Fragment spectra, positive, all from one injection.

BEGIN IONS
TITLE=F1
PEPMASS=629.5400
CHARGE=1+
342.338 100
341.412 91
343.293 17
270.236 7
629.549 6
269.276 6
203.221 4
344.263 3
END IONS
Ion formula probably C41H71O4+. The selected precursor is its M+2 isotope peak. Retention time: 17.0 min.

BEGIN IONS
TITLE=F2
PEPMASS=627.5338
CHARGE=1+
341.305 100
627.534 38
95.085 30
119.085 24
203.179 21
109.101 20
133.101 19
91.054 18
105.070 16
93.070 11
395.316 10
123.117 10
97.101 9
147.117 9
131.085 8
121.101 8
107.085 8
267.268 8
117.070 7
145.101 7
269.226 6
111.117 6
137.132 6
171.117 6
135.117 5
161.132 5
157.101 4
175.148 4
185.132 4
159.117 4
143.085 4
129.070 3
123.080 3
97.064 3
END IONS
Ion formula probably C41H71O4+. Retention time: 17.1 min.
Assigned peaks: 627.534: precursor; 395.316: C24H43O4+; 341.305: C21H41O3+; 269.226: C20H29+; 267.268: C18H35O+; 203.179: C15H23+; 175.148: C13H19+; 171.117: C13H15+; 161.132: C12H17+; 157.101: C12H13+; 147.117: C11H15+; 145.101: C11H13+; 137.132: C10H17+; 135.117: C10H15+; 133.101: C10H13+; 131.085: C10H11+; 123.117: C9H15+; 121.101: C9H13+; 119.085: C9H11+; 117.070: C9H9+; 111.117: C8H15+; 109.101: C8H13+; 107.085: C8H11+; 105.070: C8H9+; 97.101: C7H13+; 95.085: C7H11+; 93.070: C7H9+; 91.054: C7H7+

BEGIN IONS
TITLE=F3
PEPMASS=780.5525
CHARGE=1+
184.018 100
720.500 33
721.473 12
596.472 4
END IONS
Ion formula probably C44H79NO8P+. Some main peaks are unassigned, so the spectrum may be mixed. Retention time: 17.1 min.

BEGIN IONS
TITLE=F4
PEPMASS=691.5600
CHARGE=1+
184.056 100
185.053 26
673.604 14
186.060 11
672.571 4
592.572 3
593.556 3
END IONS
Reads as inorganic or metal-containing ion. This scan alone may not settle the call. Retention time: 17.2 min.

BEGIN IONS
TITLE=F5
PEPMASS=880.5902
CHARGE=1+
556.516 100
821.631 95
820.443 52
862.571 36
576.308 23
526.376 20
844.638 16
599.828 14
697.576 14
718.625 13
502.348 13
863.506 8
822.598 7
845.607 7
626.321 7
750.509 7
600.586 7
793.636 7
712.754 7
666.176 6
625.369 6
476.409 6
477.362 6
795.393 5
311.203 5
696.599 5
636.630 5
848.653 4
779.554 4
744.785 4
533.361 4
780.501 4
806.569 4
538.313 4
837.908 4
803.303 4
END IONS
Ion formula probably C45H87NO13P+. This scan alone may not settle the call. Retention time: 17.3 min.

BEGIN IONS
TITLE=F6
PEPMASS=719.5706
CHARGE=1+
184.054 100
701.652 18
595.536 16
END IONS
Ion formula probably C39H80N2O7P+. This scan alone may not settle the call. Retention time: 17.5 min.

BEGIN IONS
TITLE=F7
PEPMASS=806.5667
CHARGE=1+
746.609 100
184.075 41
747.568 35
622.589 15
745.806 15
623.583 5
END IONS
Ion formula C46H81NO8P+; adduct and structure open. Some main peaks are unassigned, so the spectrum may be mixed. Retention time: 17.7 min.

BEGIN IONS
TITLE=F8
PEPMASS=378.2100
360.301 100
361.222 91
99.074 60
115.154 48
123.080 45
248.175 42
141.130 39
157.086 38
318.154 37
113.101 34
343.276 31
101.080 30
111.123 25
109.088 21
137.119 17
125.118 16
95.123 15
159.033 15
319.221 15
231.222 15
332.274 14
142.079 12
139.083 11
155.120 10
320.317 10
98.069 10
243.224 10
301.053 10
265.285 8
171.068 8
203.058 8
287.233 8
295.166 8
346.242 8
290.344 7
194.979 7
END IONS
Ion formula probably C17H32NO8+. This scan alone may not settle the call. Retention time: 17.8 min.

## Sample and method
Source: Homo sapiens
MS platform: LTQ Velos ETD
Sample: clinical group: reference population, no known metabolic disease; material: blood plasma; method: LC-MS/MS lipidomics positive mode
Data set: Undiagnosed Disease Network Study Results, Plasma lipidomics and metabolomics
